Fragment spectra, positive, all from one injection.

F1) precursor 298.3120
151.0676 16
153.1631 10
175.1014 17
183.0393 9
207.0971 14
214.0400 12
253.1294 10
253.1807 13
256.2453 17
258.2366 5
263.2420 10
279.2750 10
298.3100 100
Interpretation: Best ion formula, uncertain: C19H40NO+. A better scan would help confirm this. RT 500 s.

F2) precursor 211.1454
86.0960 12 C5H12N+
183.1486 9 C10H19N2O+ loss of CO
184.1512 11
211.1451 100 C11H19N2O2+ (precursor)
Interpretation: Best ion formula, uncertain: C11H19N2O2+. Estimated probability 0.54. RT 501 s.
Chance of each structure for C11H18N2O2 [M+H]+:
- Cyclo(proline-leucine), CC(C)CC1NC(=O)C2CCCN2C1=O (30%)
- other (70%)

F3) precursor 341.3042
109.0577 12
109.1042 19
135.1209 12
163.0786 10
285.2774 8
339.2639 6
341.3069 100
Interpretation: Best ion formula, uncertain: C21H41O3+. A better scan would help confirm this. RT 473 s.

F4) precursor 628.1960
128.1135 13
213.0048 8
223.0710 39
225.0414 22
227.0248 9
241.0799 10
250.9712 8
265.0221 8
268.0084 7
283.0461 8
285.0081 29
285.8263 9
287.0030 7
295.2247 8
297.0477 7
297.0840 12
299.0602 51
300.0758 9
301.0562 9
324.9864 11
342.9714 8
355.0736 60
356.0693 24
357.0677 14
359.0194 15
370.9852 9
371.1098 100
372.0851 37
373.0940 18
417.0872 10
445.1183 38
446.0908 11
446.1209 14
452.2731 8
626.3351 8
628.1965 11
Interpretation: Reads as siloxane background ion. A better scan would help confirm this. Estimated probability 0.93. RT 494 s.

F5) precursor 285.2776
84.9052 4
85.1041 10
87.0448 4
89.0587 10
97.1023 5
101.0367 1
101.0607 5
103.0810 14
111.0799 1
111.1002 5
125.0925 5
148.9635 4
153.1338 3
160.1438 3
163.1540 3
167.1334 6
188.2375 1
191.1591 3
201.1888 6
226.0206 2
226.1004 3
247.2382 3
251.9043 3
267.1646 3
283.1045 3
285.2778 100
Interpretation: Best ion formula, uncertain: C18H37O2+. A better scan would help confirm this. RT 493 s.

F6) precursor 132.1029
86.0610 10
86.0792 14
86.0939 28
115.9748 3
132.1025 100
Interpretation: The ion is C6H14NO2+. A better scan would help confirm this. RT 478 s.

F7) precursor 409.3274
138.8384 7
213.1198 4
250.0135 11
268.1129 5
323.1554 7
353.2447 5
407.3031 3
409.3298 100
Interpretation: Best ion formula, uncertain: C23H46NaO4+. Another ion of the same compound would help confirm this. RT 505 s.

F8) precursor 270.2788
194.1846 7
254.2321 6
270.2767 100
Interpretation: Best ion formula, uncertain: C17H36NO+. A better scan would help confirm this. RT 497 s.

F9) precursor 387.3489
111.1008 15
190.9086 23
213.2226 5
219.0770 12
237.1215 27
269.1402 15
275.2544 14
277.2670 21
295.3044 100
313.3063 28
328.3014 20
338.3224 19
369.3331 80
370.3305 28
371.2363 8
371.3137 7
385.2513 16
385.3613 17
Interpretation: Best ion formula, uncertain: C23H47O4+. Some main peaks are unassigned, so the spectrum may be mixed. RT 504 s.

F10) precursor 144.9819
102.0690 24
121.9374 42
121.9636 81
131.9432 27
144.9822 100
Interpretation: Best ion formula, uncertain: C5H2N2NaS+. A better scan would help confirm this. Some main peaks are unassigned, so the spectrum may be mixed. RT 485 s.

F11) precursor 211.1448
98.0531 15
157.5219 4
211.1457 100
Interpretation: The ion is C11H19N2O2+. A better scan would help confirm this. RT 480 s.

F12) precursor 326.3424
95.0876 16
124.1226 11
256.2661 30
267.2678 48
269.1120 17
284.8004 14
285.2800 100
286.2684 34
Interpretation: Best ion formula, uncertain: C21H44NO+. A better scan would help confirm this. RT 494 s.

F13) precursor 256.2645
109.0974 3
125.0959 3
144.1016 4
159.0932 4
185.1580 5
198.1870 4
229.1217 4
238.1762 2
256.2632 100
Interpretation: Best ion formula, uncertain: C16H34NO+. A better scan would help confirm this. RT 477 s.

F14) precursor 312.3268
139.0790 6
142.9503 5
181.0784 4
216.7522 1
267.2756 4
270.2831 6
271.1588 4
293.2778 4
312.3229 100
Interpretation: Best ion formula, uncertain: C20H42NO+. A better scan would help confirm this. RT 491 s.

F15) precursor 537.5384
126.0510 6
139.1272 7
185.0032 7
198.8556 5
203.1068 5
208.8866 6
281.2998 28
282.2820 100 C18H36NO+
283.2791 29
297.2976 7
299.3075 45 C18H39N2O+
300.3083 16
311.0045 5
341.1182 6
348.1359 5
434.1946 4
465.2138 3
477.3342 4
502.6778 4
503.4904 6 C33H63N2O+ loss of CH6O
535.3167 6
535.4535 5
537.5308 72 C34H69N2O2+ (precursor)
Interpretation: Likely formula C34H68N2O2 ([M+H]+, ion C34H69N2O2+). A better scan would help confirm this. Estimated probability 0.93. RT 506 s.
Chance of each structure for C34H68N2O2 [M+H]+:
- N-[2-(hexadecanoylamino)ethyl]hexadecanamide, CCCCCCCCCCCCCCCC(=O)NCCNC(=O)CCCCCCCCCCCCCCC (45%)
- other (55%)

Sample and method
Organism: Staphylococcus epidermidis
Acquired on: maXis
Study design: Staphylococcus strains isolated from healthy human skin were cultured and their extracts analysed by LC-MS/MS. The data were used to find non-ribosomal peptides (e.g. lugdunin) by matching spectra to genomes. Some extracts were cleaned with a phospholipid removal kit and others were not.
Medium: Tryptic Soy Broth
Extract: methanol
Setting: healthy human skin isolate
Material: bacterial culture supernatant extract
Title: Staphylococcus healthy skin isolates
Repository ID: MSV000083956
